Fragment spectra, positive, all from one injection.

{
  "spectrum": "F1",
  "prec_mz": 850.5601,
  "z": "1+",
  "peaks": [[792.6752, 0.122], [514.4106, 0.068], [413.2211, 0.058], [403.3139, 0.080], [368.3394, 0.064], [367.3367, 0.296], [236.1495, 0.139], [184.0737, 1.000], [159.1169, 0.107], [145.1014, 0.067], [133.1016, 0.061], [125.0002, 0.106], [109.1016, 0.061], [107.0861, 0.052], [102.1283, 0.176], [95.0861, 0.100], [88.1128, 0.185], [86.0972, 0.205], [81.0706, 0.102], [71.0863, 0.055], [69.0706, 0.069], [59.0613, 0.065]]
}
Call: Tentative composition C45H82NNaO10P+. Another ion of the same compound would help confirm this. (p = 0.60). Observed at 14.1 min.
Peak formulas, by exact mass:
- 69.0706 C5H9+
- 71.0863 C5H11+
- 81.0706 C6H9+
- 86.0972 C5H12N+
- 88.1128 C5H14N+
- 95.0861 C7H11+
- 102.1283 C6H16N+
- 107.0861 C8H11+
- 109.1016 C8H13+
- 133.1016 C10H13+
- 145.1014 C11H13+
- 159.1169 C12H15+
- 236.1495 C10H22NO5+

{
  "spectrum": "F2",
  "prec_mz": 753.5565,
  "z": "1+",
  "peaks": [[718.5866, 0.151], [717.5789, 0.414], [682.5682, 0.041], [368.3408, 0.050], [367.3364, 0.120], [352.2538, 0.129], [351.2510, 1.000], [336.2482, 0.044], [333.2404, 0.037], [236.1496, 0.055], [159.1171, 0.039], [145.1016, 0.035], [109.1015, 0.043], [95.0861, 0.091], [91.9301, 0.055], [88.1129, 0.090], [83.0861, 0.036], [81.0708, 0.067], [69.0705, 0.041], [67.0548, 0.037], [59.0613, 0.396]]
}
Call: Low-mass fragments fit 95.0861 C7H11+, 88.1129 C5H14N+, 81.0708 C6H9+, 59.0613 C2H7N2+. Observed at 14.1 min.

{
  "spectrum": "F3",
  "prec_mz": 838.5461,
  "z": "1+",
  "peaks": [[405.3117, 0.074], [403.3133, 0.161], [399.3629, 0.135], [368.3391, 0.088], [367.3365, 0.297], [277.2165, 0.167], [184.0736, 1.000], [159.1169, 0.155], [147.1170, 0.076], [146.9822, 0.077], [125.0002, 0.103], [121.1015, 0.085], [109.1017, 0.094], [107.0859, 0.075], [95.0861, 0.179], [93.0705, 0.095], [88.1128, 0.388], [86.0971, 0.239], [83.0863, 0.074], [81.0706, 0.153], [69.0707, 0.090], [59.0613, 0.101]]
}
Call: Low-mass fragments fit 147.1170 C11H15+, 121.1015 C9H13+, 109.1017 C8H13+, 107.0859 C8H11+, 95.0861 C7H11+, 93.0705 C7H9+, 88.1128 C5H14N+, 86.0971 C5H12N+, 83.0863 C6H11+, 81.0706 C6H9+, 69.0707 C5H9+, 59.0613 C2H7N2+. Observed at 14.1 min.

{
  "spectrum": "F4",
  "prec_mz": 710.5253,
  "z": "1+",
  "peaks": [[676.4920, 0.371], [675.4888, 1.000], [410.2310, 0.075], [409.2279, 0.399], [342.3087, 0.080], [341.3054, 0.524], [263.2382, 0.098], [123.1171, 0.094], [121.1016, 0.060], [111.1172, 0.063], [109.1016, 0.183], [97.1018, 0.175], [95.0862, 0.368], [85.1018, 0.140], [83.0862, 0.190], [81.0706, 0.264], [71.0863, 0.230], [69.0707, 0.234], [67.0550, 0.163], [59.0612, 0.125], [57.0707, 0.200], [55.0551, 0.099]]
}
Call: Precursor loses H2O + NH3 to 675.4888. Low-mass fragments fit 123.1171 C9H15+, 121.1016 C9H13+, 111.1172 C8H15+, 109.1016 C8H13+, 97.1018 C7H13+, 95.0862 C7H11+, 85.1018 C6H13+, 83.0862 C6H11+, 81.0706 C6H9+, 71.0863 C5H11+, 69.0707 C5H9+, 67.0550 C5H7+, 59.0612 C2H7N2+, 57.0707 C4H9+, 55.0551 C4H7+. Observed at 14.1 min.

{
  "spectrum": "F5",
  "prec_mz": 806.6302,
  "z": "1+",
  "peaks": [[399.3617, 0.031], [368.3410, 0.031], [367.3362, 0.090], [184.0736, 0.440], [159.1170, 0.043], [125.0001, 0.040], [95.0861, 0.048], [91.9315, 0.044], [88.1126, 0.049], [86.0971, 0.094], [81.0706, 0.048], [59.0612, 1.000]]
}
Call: Low-mass fragments fit 86.0971 C5H12N+, 59.0612 C2H7N2+. Observed at 14.1 min.

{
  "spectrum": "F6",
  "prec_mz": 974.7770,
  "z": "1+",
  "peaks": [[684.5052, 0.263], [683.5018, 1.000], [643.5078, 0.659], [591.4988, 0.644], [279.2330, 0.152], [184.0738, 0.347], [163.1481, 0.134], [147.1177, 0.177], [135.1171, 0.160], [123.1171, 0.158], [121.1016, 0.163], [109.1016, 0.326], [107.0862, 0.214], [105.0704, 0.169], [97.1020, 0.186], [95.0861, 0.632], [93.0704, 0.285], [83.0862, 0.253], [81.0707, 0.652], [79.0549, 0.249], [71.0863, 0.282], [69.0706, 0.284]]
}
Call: Low-mass fragments fit 147.1177 C11H15+, 135.1171 C10H15+, 123.1171 C9H15+, 121.1016 C9H13+, 109.1016 C8H13+, 107.0862 C8H11+, 105.0704 C8H9+, 97.1020 C7H13+, 95.0861 C7H11+, 93.0704 C7H9+, 83.0862 C6H11+, 81.0707 C6H9+, 79.0549 C6H7+, 71.0863 C5H11+, 69.0706 C5H9+. Observed at 14.1 min.

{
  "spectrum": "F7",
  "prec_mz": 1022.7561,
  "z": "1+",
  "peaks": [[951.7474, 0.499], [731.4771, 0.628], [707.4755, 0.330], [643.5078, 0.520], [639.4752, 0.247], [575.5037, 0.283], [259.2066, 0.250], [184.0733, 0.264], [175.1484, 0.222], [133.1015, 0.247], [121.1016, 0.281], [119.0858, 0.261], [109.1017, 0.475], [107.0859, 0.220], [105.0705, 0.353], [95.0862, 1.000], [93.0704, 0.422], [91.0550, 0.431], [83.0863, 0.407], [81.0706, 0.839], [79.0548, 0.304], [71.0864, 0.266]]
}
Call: Low-mass fragments fit 133.1015 C10H13+, 121.1016 C9H13+, 119.0858 C9H11+, 109.1017 C8H13+, 107.0859 C8H11+, 105.0705 C8H9+, 95.0862 C7H11+, 93.0704 C7H9+, 91.0550 C7H7+, 83.0863 C6H11+, 81.0706 C6H9+, 79.0548 C6H7+, 71.0864 C5H11+. Observed at 14.1 min.

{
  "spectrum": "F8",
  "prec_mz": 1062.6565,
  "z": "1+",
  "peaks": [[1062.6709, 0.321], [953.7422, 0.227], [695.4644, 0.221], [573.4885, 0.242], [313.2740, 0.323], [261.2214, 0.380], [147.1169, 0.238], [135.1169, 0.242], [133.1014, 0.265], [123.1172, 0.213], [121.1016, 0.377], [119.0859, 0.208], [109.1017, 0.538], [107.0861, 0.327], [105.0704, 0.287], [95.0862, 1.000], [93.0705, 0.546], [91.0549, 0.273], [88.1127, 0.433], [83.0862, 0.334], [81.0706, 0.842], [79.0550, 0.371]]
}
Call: Low-mass fragments fit 133.1014 C10H13+, 123.1172 C9H15+, 121.1016 C9H13+, 119.0859 C9H11+, 109.1017 C8H13+, 107.0861 C8H11+, 105.0704 C8H9+, 95.0862 C7H11+, 93.0705 C7H9+, 91.0549 C7H7+, 88.1127 C5H14N+, 83.0862 C6H11+, 81.0706 C6H9+, 79.0550 C6H7+. Observed at 14.1 min.

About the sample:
Source: Homo sapiens
Acquired on: Q-Exactive
Preparation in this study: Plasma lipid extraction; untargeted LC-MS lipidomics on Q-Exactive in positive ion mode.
Clinical group: normal control
Method: positive mode LC-MS, Q-Exactive
Material: plasma
Dataset: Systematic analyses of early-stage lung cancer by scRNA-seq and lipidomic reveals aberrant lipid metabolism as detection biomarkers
